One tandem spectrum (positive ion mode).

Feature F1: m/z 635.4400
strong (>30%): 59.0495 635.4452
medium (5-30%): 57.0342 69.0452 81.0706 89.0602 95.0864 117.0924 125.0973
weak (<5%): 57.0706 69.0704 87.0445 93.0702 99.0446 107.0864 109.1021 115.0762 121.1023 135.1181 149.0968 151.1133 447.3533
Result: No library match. No formula scored well. Fragments with one fitting formula: 149.0968 C10H13O+, 115.0762 C6H11O2+, 109.1021 C8H13+, 107.0864 C8H11+, 99.0446 C5H7O2+, 95.0864 C7H11+, 93.0702 C7H9+, 89.0602 C4H9O2+, 87.0445 C4H7O2+, 81.0706 C6H9+, 69.0704 C5H9+, 69.0452 C3H5N2+, 59.0495 C3H7O+, 57.0706 C4H9+, 57.0342 C3H5O+. Possible markers: 89.0602 (polyethylene glycol unit). Retention time: 5.8 min.

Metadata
Species: Homo sapiens
MS platform: Q Exactive
Preparation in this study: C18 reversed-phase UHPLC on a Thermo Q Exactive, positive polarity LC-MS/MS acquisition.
Method: C18 RP-UHPLC, positive mode, Q Exactive
Material: feces
Dataset: ONR HumanStudy
MassIVE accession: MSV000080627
